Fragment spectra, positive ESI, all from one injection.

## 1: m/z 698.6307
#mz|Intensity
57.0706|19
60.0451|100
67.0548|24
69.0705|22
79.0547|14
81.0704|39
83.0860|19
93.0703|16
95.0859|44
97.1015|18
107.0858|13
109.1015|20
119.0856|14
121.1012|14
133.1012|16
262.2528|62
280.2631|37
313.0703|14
By mass alone: 133.1012 C10H13+, 121.1012 C9H13+, 119.0856 C9H11+, 109.1015 C8H13+, 107.0858 C8H11+, 97.1015 C7H13+, 95.0859 C7H11+, 93.0703 C7H9+, 83.0860 C6H11+, 81.0704 C6H9+, 79.0547 C6H7+, 69.0705 C5H9+, 67.0548 C5H7+, 60.0451 C2H6NO+, 57.0706 C4H9+. Formula: undetermined. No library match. Observed at 7.8 min.

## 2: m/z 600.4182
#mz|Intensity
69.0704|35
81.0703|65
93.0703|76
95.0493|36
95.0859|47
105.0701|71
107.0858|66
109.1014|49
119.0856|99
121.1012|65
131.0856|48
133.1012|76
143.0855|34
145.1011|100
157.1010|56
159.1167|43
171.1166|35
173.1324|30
By mass alone: 173.1324 C13H17+, 171.1166 C13H15+, 159.1167 C12H15+, 157.1010 C12H13+, 145.1011 C11H13+, 143.0855 C11H11+, 133.1012 C10H13+, 131.0856 C10H11+, 121.1012 C9H13+, 119.0856 C9H11+, 109.1014 C8H13+, 107.0858 C8H11+, 105.0701 C8H9+, 95.0859 C7H11+, 95.0493 C6H7O+, 93.0703 C7H9+, 81.0703 C6H9+, 69.0704 C5H9+. Formula: undetermined. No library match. Observed at 7.7 min.

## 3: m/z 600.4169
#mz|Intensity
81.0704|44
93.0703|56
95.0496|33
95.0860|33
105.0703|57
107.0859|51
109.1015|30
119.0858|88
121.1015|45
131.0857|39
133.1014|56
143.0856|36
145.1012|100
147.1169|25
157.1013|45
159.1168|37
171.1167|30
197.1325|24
By mass alone: 171.1167 C13H15+, 159.1168 C12H15+, 157.1013 C12H13+, 147.1169 C11H15+, 145.1012 C11H13+, 143.0856 C11H11+, 133.1014 C10H13+, 131.0857 C10H11+, 121.1015 C9H13+, 119.0858 C9H11+, 109.1015 C8H13+, 107.0859 C8H11+, 105.0703 C8H9+, 95.0860 C7H11+, 95.0496 C6H7O+, 93.0703 C7H9+, 81.0704 C6H9+. Formula: undetermined. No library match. Observed at 7.7 min.

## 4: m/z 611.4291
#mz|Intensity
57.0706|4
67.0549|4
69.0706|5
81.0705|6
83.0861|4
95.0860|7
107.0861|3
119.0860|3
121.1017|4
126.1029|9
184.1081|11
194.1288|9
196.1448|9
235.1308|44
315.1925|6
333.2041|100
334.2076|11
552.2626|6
By mass alone: 95.0860 C7H11+, 81.0705 C6H9+. Formula: undetermined. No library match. Observed at 7.7 min.

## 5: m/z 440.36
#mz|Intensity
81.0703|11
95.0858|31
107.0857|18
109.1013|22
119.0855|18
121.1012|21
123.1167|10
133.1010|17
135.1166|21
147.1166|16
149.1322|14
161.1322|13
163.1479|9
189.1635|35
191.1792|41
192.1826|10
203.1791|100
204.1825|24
Tentative composition C30H47O2+. What was isolated is the M+1 isotope of that ion. (p = 0.83). Observed at 7.7 min.

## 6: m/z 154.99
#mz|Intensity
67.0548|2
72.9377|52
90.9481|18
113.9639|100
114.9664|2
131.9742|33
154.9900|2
Reads as inorganic or metal-containing ion. (p = 0.80). Observed at 7.7 min.

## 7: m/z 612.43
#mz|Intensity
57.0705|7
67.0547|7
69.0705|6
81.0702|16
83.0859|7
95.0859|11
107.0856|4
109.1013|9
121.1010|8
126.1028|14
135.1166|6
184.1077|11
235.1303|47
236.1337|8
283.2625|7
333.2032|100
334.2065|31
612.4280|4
By mass alone: 135.1166 C10H15+, 121.1010 C9H13+, 109.1013 C8H13+, 95.0859 C7H11+, 83.0859 C6H11+, 81.0702 C6H9+, 69.0705 C5H9+, 67.0547 C5H7+, 57.0705 C4H9+. Formula: undetermined. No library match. Observed at 7.7 min.

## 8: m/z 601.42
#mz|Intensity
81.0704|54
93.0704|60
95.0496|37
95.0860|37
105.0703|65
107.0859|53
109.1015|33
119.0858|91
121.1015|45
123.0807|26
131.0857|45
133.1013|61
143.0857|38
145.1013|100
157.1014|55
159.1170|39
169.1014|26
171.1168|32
By mass alone: 171.1168 C13H15+, 169.1014 C13H13+, 159.1170 C12H15+, 157.1014 C12H13+, 145.1013 C11H13+, 143.0857 C11H11+, 133.1013 C10H13+, 131.0857 C10H11+, 123.0807 C8H11O+, 121.1015 C9H13+, 119.0858 C9H11+, 109.1015 C8H13+, 107.0859 C8H11+, 105.0703 C8H9+, 95.0860 C7H11+, 95.0496 C6H7O+, 93.0704 C7H9+, 81.0704 C6H9+. Formula: undetermined. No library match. Observed at 7.8 min.

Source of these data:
Organism or sample type: Euphorbiaceae
Acquired on: Q-Exactive Plus
Preparation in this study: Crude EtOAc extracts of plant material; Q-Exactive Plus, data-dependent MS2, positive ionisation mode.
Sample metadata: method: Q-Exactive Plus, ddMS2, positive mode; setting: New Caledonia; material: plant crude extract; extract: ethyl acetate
Project: New Caledonian Euphorbiaceae part1
